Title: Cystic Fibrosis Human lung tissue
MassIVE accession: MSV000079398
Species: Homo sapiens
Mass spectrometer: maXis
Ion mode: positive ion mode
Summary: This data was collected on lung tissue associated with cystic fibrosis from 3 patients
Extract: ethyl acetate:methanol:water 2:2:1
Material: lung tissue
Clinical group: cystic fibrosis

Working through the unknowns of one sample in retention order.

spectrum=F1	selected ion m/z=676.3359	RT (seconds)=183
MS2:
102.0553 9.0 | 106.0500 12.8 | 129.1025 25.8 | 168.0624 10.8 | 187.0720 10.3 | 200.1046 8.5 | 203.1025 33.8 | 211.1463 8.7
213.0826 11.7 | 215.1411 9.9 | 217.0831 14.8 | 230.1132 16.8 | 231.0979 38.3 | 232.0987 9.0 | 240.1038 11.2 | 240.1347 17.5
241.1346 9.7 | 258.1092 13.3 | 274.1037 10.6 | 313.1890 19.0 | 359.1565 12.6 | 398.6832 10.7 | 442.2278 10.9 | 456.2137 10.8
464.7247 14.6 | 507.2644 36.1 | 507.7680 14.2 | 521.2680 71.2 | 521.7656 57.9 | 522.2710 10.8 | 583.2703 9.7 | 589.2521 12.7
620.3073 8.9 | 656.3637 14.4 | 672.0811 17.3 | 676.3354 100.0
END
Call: No confident formula. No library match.

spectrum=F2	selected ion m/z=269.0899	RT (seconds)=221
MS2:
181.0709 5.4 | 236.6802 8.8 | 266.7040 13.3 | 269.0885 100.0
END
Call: Best ion formula, uncertain: C13H14N2NaO3+. A better scan would help confirm this.

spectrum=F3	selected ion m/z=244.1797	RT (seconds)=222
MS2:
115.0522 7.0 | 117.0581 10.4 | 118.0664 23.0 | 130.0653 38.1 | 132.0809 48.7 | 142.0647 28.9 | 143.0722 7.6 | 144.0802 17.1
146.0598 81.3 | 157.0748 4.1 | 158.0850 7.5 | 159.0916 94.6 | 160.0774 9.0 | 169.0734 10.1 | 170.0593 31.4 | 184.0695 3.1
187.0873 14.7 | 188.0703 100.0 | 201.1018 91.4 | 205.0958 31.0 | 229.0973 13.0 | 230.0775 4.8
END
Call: No confident formula. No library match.

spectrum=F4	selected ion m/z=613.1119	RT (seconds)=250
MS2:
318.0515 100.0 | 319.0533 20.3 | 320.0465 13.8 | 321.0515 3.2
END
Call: Likely Acetyl-sulfamethoxazole, CC(=O)Nc1ccc(S(=O)(=O)Nc2cc(C)on2)cc1 (C12H13N3O4S, [2M+Na]+). Likely class: Benzene and substituted derivatives. This ion alone may not settle the call. Confidence 0.86.

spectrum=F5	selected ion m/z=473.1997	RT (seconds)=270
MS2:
327.1406 4.1 (C14H24NaO7+) | 434.2915 4.1 | 473.2004 100.0 (C20H34NaO11+ precursor)
END
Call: Ion C20H34NaO11+, likely [M+Na]+ of C20H34O11; structure open. Likely class: Carboxylic acids and derivatives. This ion alone may not settle the call. Confidence 0.91.

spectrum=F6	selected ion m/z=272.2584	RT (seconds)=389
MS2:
183.1774 5.1 | 224.2358 12.6 (C15H30N+) | 225.2371 7.4 | 236.2367 9.3 (C16H30N+) | 237.2222 6.1 (C16H29O+) | 254.2472 100.0 (C16H32NO+) | 255.2493 15.3
END
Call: A weak lead: SPB 16:1;O2, C16H33NO2, [M+H]+. Confidence 0.50.

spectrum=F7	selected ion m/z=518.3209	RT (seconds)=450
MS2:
104.1055 5.4 (C5H14NO+) | 124.9970 3.2 | 146.9810 28.6 | 184.0722 21.9 | 185.0804 1.9 | 239.2365 3.5 (C16H31O+) | 257.2456 6.7 (C16H33O2+) | 275.2532 3.8
313.2697 24.9 | 314.2762 6.0 | 459.2473 30.0 (C21H41NaO7P+) | 460.2526 3.9 | 461.2522 2.4 | 518.3204 100.0 (C24H50NNaO7P+ precursor)
END
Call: Likely the lipid LPC 16:0 (C24H50NO7P, [M+Na]+). Confidence 0.70.

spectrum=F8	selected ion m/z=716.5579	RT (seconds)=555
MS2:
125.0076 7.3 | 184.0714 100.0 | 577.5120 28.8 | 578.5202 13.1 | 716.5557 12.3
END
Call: Best ion formula, uncertain: C40H79NO7P+. Likely class: Glycerophospholipids. Confidence 0.85.

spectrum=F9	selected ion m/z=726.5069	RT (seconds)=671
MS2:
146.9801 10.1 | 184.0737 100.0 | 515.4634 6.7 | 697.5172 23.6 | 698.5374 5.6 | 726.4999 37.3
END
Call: Ion C40H73NO8P+, likely [M+H]+ of C40H72NO8P; structure open. Likely class: Glycerophospholipids. Confidence 0.82.

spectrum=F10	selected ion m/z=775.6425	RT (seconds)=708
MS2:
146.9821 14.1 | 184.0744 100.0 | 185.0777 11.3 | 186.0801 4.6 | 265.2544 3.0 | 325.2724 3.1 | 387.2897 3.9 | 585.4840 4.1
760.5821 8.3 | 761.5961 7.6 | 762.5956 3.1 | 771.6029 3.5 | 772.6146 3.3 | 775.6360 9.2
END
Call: Likely the lipid PC O-36:1 (C44H88NO7P, [M+H]+). The selected precursor is its M+1 isotope peak. Confidence 0.81.

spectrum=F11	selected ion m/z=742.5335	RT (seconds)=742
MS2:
146.9807 5.8 | 184.0728 100.0 | 185.0770 5.6 | 239.2312 8.6 | 265.2523 7.0 (C18H33O+) | 313.2739 8.4 (C19H37O3+) | 543.4326 5.8 | 551.4813 5.6
597.4879 11.3 | 598.4837 10.3 | 603.5237 6.1 | 704.5284 8.7 (C38H75NO8P+) | 726.5043 12.3 (C40H73NO8P+) | 727.5104 13.3 | 739.5034 6.3 | 740.5228 5.4
742.5377 19.6 (C41H77NO8P+ precursor)
END
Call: Best ion formula, uncertain: C41H77NO8P+.

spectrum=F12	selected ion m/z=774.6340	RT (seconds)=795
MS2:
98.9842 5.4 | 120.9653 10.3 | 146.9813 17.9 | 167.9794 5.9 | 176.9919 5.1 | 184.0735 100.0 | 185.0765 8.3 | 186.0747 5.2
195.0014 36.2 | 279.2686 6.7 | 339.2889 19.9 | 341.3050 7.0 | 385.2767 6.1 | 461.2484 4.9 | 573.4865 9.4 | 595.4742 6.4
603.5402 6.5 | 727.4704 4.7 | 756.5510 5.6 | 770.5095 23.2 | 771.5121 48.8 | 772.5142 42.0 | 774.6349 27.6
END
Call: Likely the lipid PC O-36:1 (C44H88NO7P, [M+H]+).

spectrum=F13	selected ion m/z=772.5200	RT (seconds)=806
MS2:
119.0855 4.8 (C9H11+) | 120.9647 3.9 | 145.0996 4.3 | 146.9816 6.3 | 147.1169 3.5 | 158.9599 4.0 | 184.0734 100.0 | 185.0768 4.4
195.0032 7.7 | 279.2650 4.7 | 313.2732 4.2 (C19H37O3+) | 339.2882 3.7 | 385.2688 16.7 | 386.2820 3.5 | 390.2764 10.3 | 391.2774 3.5
487.2234 3.4 | 599.4817 3.3 | 626.5064 3.5 | 627.5204 9.0 (C37H71O7+) | 629.4959 3.3 | 633.5249 3.9 | 725.5654 3.7 | 727.4678 3.6
749.4824 3.5 | 752.5155 7.1 | 756.5490 4.8 | 760.5883 5.5 | 768.5544 16.9 | 769.5504 19.9 | 770.5176 18.6 | 772.5167 7.9 (C41H75NO10P+ precursor)
END
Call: A weak lead: PS 35:3, C41H74NO10P, [M+H]+. A better scan would help confirm this. Confidence 0.51.

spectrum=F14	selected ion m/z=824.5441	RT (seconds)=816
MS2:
146.9813 66.4 | 184.0734 100.0 | 194.9998 11.7 | 441.2392 10.3 | 463.2183 8.7 | 464.2174 11.6 | 465.2297 22.9 | 513.2227 10.4 (C25H38O9P+)
623.4969 30.9 | 624.5014 10.2 | 645.4831 47.9 | 646.4885 10.3 | 752.5107 8.3 | 757.5378 12.9 (C42H78O9P+) | 769.4685 16.1 | 820.6015 11.3
821.5289 29.9 | 821.6387 13.2 | 822.5486 11.9 | 824.5380 17.6 (C45H79NO10P+ precursor)
END
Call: Best ion formula, uncertain: C45H79NO10P+. Confidence 0.56.

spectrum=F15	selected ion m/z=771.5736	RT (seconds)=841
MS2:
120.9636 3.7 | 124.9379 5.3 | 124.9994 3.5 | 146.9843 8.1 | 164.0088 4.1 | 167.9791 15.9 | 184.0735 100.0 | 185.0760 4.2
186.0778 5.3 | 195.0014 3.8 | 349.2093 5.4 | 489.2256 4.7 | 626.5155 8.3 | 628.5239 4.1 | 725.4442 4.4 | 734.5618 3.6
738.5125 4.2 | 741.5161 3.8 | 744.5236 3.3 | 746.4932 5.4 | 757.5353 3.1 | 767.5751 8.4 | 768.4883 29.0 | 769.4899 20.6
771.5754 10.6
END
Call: Best ion formula, uncertain: C43H81NO8P+.

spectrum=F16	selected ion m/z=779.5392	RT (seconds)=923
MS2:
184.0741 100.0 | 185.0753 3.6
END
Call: Likely the lipid PC 36:6 (C44H76NO8P, [M+H]+). The selected precursor is its M+1 isotope peak. Confidence 0.76.
